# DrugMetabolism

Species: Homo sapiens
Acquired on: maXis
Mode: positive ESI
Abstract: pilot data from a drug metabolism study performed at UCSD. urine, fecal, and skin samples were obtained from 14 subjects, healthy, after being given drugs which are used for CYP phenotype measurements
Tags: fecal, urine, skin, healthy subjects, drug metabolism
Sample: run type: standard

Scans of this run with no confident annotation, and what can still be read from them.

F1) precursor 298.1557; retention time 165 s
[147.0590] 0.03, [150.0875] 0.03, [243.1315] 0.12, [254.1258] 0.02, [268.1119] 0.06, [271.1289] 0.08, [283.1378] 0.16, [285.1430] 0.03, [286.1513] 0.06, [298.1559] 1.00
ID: Ion formula probably C17H20N3O2+. A better scan would help confirm this.

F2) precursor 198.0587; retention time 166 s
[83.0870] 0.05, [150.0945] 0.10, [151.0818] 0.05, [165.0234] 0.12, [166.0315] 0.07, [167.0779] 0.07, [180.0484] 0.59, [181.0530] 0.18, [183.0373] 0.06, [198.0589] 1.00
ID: Likely formula C9H11NO2S ([M+H]+, ion C9H12NO2S+). A better scan would help confirm this.
Peak formulas, by exact mass: 198.0589 C9H12NO2S+ precursor | 180.0484 C9H10NOS+ (H2O lost) | 166.0315 C8H8NOS+ (CH4O lost)

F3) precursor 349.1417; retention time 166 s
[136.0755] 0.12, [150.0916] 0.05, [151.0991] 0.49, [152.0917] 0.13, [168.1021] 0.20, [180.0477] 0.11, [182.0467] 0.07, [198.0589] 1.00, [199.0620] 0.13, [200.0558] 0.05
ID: Ion formula probably C20H22NaO4+. This ion alone may not settle the call. Much of the strong signal is not assigned to this ion.

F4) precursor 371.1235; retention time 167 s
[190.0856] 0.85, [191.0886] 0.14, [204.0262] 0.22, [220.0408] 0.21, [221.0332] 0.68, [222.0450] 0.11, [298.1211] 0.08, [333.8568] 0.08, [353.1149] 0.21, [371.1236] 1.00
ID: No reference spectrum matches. Candidate ion formulas, none certain: C14H24N2NaO6S+, score 0.23.

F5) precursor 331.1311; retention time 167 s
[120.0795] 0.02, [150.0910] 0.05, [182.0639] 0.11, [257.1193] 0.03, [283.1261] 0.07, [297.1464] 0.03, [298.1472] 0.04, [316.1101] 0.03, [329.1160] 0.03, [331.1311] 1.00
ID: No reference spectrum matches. Candidate ion formulas, none certain: C14H23N2O5S+, score 0.10. Losses from the precursor: CH4S to 283.1261.

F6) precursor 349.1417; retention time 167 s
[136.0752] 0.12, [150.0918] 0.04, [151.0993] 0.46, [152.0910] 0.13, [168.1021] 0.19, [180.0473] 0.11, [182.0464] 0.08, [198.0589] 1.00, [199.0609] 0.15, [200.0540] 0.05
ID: Ion formula probably C20H22NaO4+. This ion alone may not settle the call. Much of the strong signal is not assigned to this ion.

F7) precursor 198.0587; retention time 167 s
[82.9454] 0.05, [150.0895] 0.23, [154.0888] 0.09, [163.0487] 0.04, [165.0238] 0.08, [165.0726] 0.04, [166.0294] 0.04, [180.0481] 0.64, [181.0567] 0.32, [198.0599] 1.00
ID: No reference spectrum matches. Candidate ion formulas, none certain: C9H12NO2S+, score 0.66. Top candidate: [M+H]+ of C9H11NO2S. Under C9H12NO2S+: fragments: 180.0481 C9H10NOS+, 150.0895 C9H12NO+. Losses from the precursor: H2O to 180.0481.

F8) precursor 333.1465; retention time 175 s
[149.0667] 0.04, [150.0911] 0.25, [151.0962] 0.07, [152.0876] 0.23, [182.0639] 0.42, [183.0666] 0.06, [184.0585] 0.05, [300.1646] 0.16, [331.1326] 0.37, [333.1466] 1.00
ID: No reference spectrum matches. Candidate ion formulas, none certain: C14H25N2O5S+, score 0.27.

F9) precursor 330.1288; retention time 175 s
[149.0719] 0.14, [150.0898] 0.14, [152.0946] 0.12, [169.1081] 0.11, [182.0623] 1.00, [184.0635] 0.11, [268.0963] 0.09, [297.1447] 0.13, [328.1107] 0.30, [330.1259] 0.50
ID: [M+H]+ of C17H19N3O2S; best candidate, uncertain: Ufiprazole, COc1ccc2nc(SCc3ncc(C)c(OC)c3C)[nH]c2c1. Class: Benzimidazoles.
Peak formulas, by exact mass: 330.1259 C17H20N3O2S+ precursor | 182.0623 C9H12NOS+ | 150.0898 C9H12NO+ | 149.0719 C8H9N2O+
Chance of each structure for C17H19N3O2S [M+H]+: Ufiprazole, COc1ccc2nc(SCc3ncc(C)c(OC)c3C)[nH]c2c1 (0.58) | other (0.42)

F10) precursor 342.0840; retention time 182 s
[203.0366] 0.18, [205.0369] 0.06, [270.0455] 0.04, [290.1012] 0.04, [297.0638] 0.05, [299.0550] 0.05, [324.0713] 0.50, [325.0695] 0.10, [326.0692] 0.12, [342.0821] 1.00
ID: [M+H]+ of C18H13ClFN3O; best candidate, uncertain: alpha-Hydroxymidazolam, OCc1ncc2n1-c1ccc(Cl)cc1C(c1ccccc1F)=NC2. Class: Benzodiazepines. A better scan would help confirm this.
Peak formulas, by exact mass: 342.0821 C18H14ClFN3O+ precursor | 324.0713 C18H12ClFN3+ (H2O lost) | 270.0455 C16H10ClFN+ (C2H4N2O lost)
Chance of each structure for C18H13ClFN3O [M+H]+: alpha-Hydroxymidazolam, OCc1ncc2n1-c1ccc(Cl)cc1C(c1ccccc1F)=NC2 (0.65) | 4-hydroxymidazolam, Cc1ncc2n1-c1ccc(Cl)cc1C(c1ccccc1F)=NC2O (0.07) | other (0.28)

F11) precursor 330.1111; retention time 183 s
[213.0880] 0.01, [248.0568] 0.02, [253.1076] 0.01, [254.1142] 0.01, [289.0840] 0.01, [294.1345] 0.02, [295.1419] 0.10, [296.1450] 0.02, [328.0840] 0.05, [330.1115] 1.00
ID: Likely formula C16H16ClN5O ([M+H]+, ion C16H17ClN5O+).
Peak formulas, by exact mass: 330.1115 C16H17ClN5O+ precursor | 294.1345 C16H16N5O+ (HCl lost) | 289.0840 C14H14ClN4O+ (C2H3N lost) | 253.1076 C14H13N4O+ (C2H4ClN lost) | 248.0568 C12H11ClN3O+ (C4H6N2 lost)

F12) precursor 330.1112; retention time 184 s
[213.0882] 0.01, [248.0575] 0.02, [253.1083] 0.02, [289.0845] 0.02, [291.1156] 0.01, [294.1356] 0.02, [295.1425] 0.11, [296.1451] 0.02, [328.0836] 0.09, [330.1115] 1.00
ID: Likely formula C16H16ClN5O ([M+H]+, ion C16H17ClN5O+).
Peak formulas, by exact mass: 330.1115 C16H17ClN5O+ precursor | 294.1356 C16H16N5O+ (HCl lost) | 289.0845 C14H14ClN4O+ (C2H3N lost) | 253.1083 C14H13N4O+ (C2H4ClN lost) | 248.0575 C12H11ClN3O+ (C4H6N2 lost)

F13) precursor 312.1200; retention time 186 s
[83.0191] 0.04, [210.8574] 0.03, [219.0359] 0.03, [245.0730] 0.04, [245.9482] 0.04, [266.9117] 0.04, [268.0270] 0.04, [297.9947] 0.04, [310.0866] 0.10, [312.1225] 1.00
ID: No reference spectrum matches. Formula: undetermined.

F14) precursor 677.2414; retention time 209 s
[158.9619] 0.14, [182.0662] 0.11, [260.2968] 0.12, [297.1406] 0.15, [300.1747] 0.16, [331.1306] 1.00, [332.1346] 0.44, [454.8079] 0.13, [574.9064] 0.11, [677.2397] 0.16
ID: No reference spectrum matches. Formula: undetermined.

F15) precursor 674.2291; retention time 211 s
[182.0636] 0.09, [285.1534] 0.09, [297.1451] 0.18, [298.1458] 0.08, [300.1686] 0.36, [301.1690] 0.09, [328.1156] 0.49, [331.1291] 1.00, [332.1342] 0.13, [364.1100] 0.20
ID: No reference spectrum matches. Candidate ion formulas, none certain: C29H40NO17+, score 0.46.

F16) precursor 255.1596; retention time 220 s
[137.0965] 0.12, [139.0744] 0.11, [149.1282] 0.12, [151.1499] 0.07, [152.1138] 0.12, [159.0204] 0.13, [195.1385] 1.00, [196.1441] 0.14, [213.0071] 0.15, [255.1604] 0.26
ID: Likely formula C14H22O4 ([M+H]+, ion C14H23O4+). A better scan would help confirm this.
Peak formulas, by exact mass: 255.1604 C14H23O4+ precursor | 195.1385 C12H19O2+ (C2H4O2 lost) | 139.0744 C8H11O2+ | 137.0965 C9H13O+

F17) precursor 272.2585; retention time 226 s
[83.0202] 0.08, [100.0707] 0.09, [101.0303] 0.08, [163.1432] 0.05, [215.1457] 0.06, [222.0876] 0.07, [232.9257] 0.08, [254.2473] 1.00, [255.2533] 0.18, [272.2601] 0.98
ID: Composition C16H34NO2+; not identified further. A better scan would help confirm this.
Peak formulas, by exact mass: 272.2601 C16H34NO2+ precursor | 254.2473 C16H32NO+ (H2O lost)

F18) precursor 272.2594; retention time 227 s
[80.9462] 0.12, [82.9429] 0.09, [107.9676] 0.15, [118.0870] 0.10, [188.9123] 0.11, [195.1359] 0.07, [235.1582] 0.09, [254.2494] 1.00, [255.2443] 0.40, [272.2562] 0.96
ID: Ion formula probably C16H34NO2+.
Peak formulas, by exact mass: 272.2562 C16H34NO2+ precursor | 254.2494 C16H32NO+ (H2O lost) | 118.0870 C5H12NO2+
Chance of each structure for C16H33NO2 [M+H]+: 3-dehydrohexadecasphinganine, CCCCCCCCCCCCCC(=O)C(N)CO (0.11) | other (0.89)

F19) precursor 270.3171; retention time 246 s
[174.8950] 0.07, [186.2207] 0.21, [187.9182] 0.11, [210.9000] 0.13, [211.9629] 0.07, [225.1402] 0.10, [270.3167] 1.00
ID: Ion formula probably C18H40N+.

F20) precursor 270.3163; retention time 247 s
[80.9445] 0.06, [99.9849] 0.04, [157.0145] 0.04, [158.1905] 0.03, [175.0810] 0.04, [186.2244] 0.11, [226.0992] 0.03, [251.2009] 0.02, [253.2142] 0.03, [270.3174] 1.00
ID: Ion formula probably C18H40N+.

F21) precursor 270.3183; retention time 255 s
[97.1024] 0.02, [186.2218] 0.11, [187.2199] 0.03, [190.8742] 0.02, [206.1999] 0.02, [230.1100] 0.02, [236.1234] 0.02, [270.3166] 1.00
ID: Ion formula probably C18H40N+. A better scan would help confirm this.
Peak formulas, by exact mass: 270.3166 C18H40N+ precursor | 186.2218 C12H28N+ (C6H12 lost) | 97.1024 C7H13+

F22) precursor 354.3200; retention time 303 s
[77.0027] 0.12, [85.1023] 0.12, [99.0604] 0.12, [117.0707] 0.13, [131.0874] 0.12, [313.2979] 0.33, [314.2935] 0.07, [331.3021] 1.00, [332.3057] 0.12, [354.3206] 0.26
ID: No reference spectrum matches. Formula: undetermined. Low-mass fragments fit 85.1023 C6H13+.

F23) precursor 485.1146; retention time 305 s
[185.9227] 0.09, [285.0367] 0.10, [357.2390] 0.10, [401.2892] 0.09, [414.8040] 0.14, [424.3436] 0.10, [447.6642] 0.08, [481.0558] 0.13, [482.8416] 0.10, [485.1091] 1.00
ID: Composition C23H21F3N2NaO3S+; not identified further. This ion alone may not settle the call.

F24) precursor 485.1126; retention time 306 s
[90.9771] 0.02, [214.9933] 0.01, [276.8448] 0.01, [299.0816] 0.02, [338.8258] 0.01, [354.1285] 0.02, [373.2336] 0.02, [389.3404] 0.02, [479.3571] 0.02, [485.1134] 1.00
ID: Composition C23H21F3N2NaO3S+; not identified further. This ion alone may not settle the call.

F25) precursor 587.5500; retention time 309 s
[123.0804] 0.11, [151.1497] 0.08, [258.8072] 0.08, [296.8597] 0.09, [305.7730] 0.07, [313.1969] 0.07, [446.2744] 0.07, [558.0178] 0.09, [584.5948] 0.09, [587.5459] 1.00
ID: Ion formula probably C36H72N2NaO2+. This ion alone may not settle the call.

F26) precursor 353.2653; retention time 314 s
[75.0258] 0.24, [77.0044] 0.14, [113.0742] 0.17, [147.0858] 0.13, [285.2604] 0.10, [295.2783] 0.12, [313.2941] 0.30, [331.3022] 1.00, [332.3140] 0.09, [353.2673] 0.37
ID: Ion formula probably C19H38NaO4+. This ion alone may not settle the call. Much of the strong signal is not assigned to this ion.

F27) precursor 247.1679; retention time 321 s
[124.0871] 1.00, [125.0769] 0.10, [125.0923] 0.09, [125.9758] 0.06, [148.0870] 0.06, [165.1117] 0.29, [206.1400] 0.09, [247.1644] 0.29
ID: Ion formula probably C16H23O2+.

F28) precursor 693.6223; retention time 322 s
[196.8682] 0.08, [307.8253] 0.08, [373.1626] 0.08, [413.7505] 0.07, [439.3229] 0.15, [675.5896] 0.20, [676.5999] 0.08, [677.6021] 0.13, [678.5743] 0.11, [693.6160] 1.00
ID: Ion formula probably C40H85O8+. This ion alone may not settle the call.

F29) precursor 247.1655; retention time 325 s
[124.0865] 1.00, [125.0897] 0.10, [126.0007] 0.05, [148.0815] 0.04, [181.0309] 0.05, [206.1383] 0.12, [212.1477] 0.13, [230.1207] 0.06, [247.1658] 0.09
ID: Ion formula probably C12H19N6+. A better scan would help confirm this.
Peak formulas, by exact mass: 247.1658 C12H19N6+ precursor | 206.1383 C10H16N5+ (C2H3N lost) | 124.0865 C6H10N3+

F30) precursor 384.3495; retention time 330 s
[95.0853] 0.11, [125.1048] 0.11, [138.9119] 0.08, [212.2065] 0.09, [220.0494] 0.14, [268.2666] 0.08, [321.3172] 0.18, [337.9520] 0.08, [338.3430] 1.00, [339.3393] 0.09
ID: Composition C23H46NO3+; not identified further. A better scan would help confirm this.
Peak formulas, by exact mass: 338.3430 C22H44NO+ (CH2O2 lost) | 321.3172 C22H41O+ (CH5NO2 lost) | 95.0853 C7H11+

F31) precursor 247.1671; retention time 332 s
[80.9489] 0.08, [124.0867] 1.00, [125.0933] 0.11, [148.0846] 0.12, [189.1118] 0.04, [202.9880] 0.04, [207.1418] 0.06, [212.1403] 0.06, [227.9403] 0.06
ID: Ion formula probably C12H19N6+. A better scan would help confirm this.
Peak formulas, by exact mass: 148.0846 C8H10N3+ (C4H9N3 lost) | 124.0867 C6H10N3+

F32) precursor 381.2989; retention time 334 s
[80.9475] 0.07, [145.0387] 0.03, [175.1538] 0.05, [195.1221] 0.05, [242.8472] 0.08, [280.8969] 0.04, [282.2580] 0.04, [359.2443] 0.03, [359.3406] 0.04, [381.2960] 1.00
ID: Ion formula probably C21H42NaO4+. This ion alone may not settle the call.

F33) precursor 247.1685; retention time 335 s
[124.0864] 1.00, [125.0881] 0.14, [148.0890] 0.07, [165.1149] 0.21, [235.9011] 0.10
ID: Ion formula probably C16H23O2+.

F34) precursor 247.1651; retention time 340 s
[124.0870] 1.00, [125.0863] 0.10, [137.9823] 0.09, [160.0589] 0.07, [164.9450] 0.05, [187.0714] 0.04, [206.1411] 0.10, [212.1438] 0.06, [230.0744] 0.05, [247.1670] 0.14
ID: Ion formula probably C12H19N6+. A better scan would help confirm this.
Peak formulas, by exact mass: 247.1670 C12H19N6+ precursor | 206.1411 C10H16N5+ (C2H3N lost) | 124.0870 C6H10N3+
